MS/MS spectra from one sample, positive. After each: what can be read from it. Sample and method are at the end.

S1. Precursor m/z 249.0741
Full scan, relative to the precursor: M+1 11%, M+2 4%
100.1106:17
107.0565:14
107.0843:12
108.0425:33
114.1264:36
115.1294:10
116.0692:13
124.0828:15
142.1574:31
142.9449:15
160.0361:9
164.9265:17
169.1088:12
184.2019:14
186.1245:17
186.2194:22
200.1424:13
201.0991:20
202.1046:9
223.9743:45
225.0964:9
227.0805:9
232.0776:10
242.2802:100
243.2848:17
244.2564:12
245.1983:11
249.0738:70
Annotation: Neutral losses: HPO3 to 169.1088. By mass alone: 116.0692 C5H10NO2+, 107.0843 C8H11+, 100.1106 C6H14N+. Eluted at 1046 s. Collision energy 17.

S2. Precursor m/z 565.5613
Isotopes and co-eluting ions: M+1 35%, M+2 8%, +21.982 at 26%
113.1053:4
142.9468:5
164.9272:12
267.1022:3
281.2926:9 [C18H37N2+]
282.2765:100 [C18H36NO+]
283.2787:24
309.3243:8 [C20H41N2+]
310.3074:85 [C20H40NO+]
311.3105:22
559.5083:3
Annotation: [M+H]+ of C36H72N2O2; a weak lead is N-[2-(hexadecanoylamino)ethyl]octadecanamide, CCCCCCCCCCCCCCCCCC(=O)NCCNC(=O)CCCCCCCCCCCCCCC or something close to it. Likely class: Fatty Acyls. Confidence 0.64. Eluted at 1039 s. Collision energy 43.
Chance of each structure for C36H72N2O2 [M+H]+: N-[2-(hexadecanoylamino)ethyl]octadecanamide, CCCCCCCCCCCCCCCCCC(=O)NCCNC(=O)CCCCCCCCCCCCCCC: 0.64; not listed: 0.36

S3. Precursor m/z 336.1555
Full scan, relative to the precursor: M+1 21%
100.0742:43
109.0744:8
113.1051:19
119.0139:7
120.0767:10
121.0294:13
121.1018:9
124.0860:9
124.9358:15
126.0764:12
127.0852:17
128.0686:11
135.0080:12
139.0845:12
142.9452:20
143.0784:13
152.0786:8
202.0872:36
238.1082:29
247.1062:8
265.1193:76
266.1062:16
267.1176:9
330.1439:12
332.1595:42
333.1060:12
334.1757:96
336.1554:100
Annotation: By mass alone: 109.0744 C6H9N2+. Eluted at 1042 s. Collision energy 24.

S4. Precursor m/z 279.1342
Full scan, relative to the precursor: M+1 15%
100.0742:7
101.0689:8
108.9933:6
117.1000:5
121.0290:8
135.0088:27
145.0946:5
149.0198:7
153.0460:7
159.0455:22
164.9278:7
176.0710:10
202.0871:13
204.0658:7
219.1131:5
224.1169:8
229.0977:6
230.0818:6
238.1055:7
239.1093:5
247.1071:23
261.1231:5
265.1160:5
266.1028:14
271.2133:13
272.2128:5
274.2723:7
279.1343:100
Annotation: Neutral losses: H2O to 261.1231, CH4O to 247.1071, C2H4O2 to 219.1131. Eluted at 1040 s. Collision energy 20.

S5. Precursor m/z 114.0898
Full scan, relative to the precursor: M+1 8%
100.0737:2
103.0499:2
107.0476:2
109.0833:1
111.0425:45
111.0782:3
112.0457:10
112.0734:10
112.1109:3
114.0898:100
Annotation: Ion formula probably C6H12NO+. May be an in-source fragment. Eluted at 1042 s. Collision energy 7.

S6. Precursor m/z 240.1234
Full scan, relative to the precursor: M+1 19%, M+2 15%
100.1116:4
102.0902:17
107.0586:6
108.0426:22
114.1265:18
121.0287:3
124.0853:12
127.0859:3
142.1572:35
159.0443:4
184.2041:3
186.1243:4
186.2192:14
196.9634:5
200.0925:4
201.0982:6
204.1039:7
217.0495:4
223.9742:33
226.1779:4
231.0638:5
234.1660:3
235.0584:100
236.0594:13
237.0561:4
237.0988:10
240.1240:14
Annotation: By mass alone: 142.1572 C9H20N+, 124.0853 C6H10N3+, 114.1265 C7H16N+, 107.0586 C6H7N2+. Eluted at 1043 s. Collision energy 17.

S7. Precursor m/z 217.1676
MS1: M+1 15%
122.0938:5
134.0948:5 [C9H12N+ (loss of C5H9N)]
145.0867:3
146.0927:4
147.0964:1
158.0944:4 [C11H12N+ (loss of C3H9N)]
159.0452:2
159.0983:1
160.1102:36 [C11H14N+ (loss of C3H7N)]
161.1127:3
162.1247:2
174.1241:1
176.0716:3
200.1397:1
217.1681:100 [C14H21N2+ precursor]
Annotation: Ion formula probably C14H21N2+. This spectrum alone may not be enough to confirm it. Confidence 0.68. Eluted at 1046 s. Collision energy 15.

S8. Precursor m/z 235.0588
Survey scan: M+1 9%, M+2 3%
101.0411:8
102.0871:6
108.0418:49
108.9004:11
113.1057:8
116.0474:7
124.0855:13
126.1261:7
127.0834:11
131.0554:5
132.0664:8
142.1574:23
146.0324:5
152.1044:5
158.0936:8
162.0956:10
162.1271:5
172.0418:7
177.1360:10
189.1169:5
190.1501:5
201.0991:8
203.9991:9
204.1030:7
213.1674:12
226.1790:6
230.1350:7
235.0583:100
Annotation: By mass alone: 124.0855 C6H10N3+. Eluted at 1038 s. Collision energy 16.

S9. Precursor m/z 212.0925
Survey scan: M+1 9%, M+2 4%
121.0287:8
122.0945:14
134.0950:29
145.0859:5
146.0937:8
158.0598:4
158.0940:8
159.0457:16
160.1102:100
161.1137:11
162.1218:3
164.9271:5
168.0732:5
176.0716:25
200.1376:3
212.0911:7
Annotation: Neutral losses: 2 H2O to 176.0716. By mass alone: 134.0950 C9H12N+, 122.0945 C8H12N+. Eluted at 1046 s. Collision energy 14.5.

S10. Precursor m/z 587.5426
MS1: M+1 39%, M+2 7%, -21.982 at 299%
124.9358:7
133.0845:5
135.0081:5
142.9467:21
143.0801:6 [C6H11N2O2+]
155.0781:4
157.0935:4 [C5H14N2NaO2+]
164.9277:55
180.9008:3
266.1050:7
266.8756:12
282.2773:3
288.8586:3
304.8291:3
309.3228:12 [C20H41N2+]
310.3067:100 [C20H40NO+]
311.3104:23
312.3180:5
333.1369:5
337.0066:3
587.5416:10 [C36H72N2NaO2+ precursor]
Annotation: Ion C36H72N2NaO2+, likely [M+Na]+ of C36H72N2O2; structure open. Another ion of the same compound would help confirm this. Confidence 0.80. Eluted at 1042 s. Collision energy 45.

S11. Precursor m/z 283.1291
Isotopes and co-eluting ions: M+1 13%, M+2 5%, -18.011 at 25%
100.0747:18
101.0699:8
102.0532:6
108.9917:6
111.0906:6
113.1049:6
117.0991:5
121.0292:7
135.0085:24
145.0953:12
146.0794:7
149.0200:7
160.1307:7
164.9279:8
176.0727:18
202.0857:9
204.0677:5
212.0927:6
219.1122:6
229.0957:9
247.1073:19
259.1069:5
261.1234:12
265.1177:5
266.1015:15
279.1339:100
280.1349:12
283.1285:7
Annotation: Reads as metal adduct ion. Confidence 0.54. Eluted at 1040 s. Collision energy 20.

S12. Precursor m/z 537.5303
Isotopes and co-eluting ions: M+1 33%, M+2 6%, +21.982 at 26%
100.0740:4
164.9282:6
238.1090:3
281.2914:10 [C18H37N2+]
282.2752:100 [C18H36NO+]
283.2794:23
304.8584:4
Annotation: [M+H]+ of C34H68N2O2; a weak lead is N-[2-(hexadecanoylamino)ethyl]hexadecanamide, CCCCCCCCCCCCCCCC(=O)NCCNC(=O)CCCCCCCCCCCCCCC or something close to it. Likely class: Fatty Acyls. Confidence 0.63. Eluted at 1039 s. Collision energy 41.
Chance of each structure for C34H68N2O2 [M+H]+: N-[2-(hexadecanoylamino)ethyl]hexadecanamide, CCCCCCCCCCCCCCCC(=O)NCCNC(=O)CCCCCCCCCCCCCCC: 0.63; 2-hexyl-N-[2-(2-hexyldecanoylamino)ethyl]decanamide, CCCCCCCCC(CCCCCC)C(=O)NCCNC(=O)C(CCCCCC)CCCCCCCC: 0.03; not listed: 0.34

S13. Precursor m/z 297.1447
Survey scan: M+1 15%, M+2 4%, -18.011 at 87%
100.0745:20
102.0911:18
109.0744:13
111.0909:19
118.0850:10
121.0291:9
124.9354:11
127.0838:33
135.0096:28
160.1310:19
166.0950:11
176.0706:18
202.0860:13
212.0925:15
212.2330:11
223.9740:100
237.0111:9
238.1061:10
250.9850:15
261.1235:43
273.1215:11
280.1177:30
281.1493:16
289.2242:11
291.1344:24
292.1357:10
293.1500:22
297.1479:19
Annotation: Neutral losses: NH3 to 280.1177, 2 H2O to 261.1235. By mass alone: 118.0850 C5H12NO2+, 111.0909 C6H11N2+, 109.0744 C6H9N2+, 102.0911 C5H12NO+. Eluted at 1039 s. Collision energy 21.

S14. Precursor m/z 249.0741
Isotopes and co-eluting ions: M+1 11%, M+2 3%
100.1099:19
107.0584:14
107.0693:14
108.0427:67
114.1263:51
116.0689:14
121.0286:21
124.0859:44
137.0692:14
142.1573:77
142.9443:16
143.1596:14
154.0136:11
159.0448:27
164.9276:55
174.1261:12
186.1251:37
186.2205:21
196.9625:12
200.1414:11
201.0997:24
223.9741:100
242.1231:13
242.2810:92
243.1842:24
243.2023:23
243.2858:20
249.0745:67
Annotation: By mass alone: 116.0689 C5H10NO2+, 107.0693 C4H11O3+. Eluted at 1039 s. Collision energy 17.

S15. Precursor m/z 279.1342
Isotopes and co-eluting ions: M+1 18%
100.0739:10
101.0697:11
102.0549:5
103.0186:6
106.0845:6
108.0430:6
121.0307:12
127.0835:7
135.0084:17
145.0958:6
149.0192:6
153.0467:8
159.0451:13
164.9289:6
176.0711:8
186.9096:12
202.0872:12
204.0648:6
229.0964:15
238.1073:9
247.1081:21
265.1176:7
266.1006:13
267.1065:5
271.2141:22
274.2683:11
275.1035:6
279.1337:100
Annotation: Neutral losses: CH4O to 247.1081. By mass alone: 145.0958 C6H13N2O2+, 106.0845 C4H12NO2+, 102.0549 C4H8NO2+, 101.0697 C4H9N2O+. Eluted at 1047 s. Collision energy 20.

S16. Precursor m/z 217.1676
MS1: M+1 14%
108.0455:1
113.1047:1
121.0286:1
122.0943:2
134.0953:6 [C9H12N+ (loss of C5H9N)]
135.0095:1
135.0982:2
145.0863:1
146.0956:3 [C10H12N+ (loss of C4H9N)]
147.0443:1
158.0599:2
158.0946:1 [C11H12N+ (loss of C3H9N)]
159.0453:2
160.1098:27 [C11H14N+ (loss of C3H7N)]
161.1126:2
162.1230:2
163.1470:1
164.9269:1
168.0640:1
170.1651:1
176.0712:3
177.0755:1
217.1674:100 [C14H21N2+ precursor]
Annotation: Ion formula probably C14H21N2+. Confidence 0.51. Eluted at 1038 s. Collision energy 15.

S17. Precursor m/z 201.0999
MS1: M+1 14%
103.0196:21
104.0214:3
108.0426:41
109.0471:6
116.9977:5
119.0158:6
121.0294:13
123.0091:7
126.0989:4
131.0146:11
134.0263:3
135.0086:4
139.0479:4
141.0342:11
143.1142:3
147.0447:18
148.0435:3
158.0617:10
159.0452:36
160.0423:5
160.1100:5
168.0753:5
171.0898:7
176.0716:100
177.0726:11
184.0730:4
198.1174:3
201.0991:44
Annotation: Ion formula probably C12H13N2O+. This spectrum alone may not be enough to confirm it. Some main peaks are unassigned, so the spectrum may be mixed. Eluted at 1043 s. Collision energy 14.

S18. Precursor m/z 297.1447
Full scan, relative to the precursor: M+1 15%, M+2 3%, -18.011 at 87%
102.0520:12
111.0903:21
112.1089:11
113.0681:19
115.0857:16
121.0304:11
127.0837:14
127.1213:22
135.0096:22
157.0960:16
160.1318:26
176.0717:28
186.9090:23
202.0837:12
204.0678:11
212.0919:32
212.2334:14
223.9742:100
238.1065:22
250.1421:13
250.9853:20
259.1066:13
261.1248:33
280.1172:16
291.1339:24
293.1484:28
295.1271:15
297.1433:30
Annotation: Neutral losses: NH3 to 280.1172, 2 H2O to 261.1248. By mass alone: 127.1213 C7H15N2+, 115.0857 C5H11N2O+, 111.0903 C6H11N2+. Eluted at 1047 s. Collision energy 21.

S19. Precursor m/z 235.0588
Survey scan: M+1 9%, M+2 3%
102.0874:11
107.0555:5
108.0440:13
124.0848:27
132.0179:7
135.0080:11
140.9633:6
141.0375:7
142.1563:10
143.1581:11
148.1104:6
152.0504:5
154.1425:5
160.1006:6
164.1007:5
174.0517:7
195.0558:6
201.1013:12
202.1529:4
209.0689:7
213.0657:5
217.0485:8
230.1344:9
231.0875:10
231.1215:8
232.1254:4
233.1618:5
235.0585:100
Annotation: Neutral losses: H2O to 217.0485. Eluted at 1046 s. Collision energy 16.

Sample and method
Source: Homo sapiens
Mass spectrometer: Agilent 6550 QTOF
Method: HILIC positive mode
Material: follicular fluid
Sample: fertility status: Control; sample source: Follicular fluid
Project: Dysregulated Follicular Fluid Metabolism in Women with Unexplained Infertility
